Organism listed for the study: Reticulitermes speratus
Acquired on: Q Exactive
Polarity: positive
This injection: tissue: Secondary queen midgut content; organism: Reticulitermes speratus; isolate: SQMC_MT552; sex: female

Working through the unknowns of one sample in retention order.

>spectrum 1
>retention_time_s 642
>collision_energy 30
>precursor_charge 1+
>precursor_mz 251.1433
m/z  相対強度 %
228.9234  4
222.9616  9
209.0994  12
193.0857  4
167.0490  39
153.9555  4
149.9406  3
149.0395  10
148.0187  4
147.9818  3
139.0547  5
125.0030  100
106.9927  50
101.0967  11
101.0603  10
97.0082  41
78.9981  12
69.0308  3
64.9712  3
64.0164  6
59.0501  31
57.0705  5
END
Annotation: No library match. Formula: undetermined. The spectrum may be mixed.

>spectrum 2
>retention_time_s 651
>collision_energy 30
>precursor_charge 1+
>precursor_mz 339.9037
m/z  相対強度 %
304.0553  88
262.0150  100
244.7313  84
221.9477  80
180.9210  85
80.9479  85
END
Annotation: Reads as inorganic or metal-containing ion. Estimated probability 0.65.

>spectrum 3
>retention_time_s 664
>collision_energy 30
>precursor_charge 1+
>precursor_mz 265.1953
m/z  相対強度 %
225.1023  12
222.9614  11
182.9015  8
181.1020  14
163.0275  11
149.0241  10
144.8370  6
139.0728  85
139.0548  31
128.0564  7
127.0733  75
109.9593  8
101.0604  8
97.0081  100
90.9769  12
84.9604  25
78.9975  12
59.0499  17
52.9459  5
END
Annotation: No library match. Formula: undetermined. The spectrum may be mixed.

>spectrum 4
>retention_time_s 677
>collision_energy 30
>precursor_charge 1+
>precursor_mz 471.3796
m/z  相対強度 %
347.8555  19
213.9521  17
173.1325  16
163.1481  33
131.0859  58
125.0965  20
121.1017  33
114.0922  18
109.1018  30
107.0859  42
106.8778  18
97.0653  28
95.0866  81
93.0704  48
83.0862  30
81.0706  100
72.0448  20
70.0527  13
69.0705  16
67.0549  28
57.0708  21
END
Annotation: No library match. Formula: undetermined.

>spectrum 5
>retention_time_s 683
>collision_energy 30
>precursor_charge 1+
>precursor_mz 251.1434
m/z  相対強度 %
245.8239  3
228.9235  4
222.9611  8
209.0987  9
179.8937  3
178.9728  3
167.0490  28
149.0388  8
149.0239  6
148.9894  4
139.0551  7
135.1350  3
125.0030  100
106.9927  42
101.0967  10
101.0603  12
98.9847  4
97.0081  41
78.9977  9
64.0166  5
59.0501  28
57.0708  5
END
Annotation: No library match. Formula: undetermined. The spectrum may be mixed.

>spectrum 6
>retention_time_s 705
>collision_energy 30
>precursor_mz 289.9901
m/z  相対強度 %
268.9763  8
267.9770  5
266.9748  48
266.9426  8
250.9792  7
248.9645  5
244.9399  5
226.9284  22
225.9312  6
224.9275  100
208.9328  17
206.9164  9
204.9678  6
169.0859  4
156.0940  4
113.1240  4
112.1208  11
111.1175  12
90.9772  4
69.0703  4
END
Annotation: Reads as inorganic or metal-containing ion. Estimated probability 0.80.

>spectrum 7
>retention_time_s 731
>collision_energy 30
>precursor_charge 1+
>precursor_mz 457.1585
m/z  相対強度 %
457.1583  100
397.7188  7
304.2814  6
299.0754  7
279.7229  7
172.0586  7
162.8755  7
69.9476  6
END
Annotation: Tentative composition C21H26N2NaO8+. This ion alone may not settle the call.

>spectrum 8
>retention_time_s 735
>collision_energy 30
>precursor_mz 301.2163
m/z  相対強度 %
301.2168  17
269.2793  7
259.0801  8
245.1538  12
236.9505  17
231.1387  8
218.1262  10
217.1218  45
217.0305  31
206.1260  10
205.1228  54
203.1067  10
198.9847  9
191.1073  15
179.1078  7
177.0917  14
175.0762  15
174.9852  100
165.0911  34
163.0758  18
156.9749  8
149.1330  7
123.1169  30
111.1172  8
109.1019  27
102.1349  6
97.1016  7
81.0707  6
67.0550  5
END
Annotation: Tentative composition C20H29O2+. Estimated probability 0.73.
Peak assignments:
67.0550: C5H7+
81.0707: C6H9+
97.1016: C7H13+
109.1019: C8H13+
111.1172: C8H15+
123.1169: C9H15+
149.1330: C11H17+
163.0758: C10H11O2+
165.0911: C10H13O2+
175.0762: C11H11O2+
177.0917: C11H13O2+
179.1078: C11H15O2+
191.1073: C12H15O2+
203.1067: C13H15O2+
205.1228: C13H17O2+
231.1387: C15H19O2+
245.1538: C16H21O2+
301.2168: C20H29O2+ (precursor)
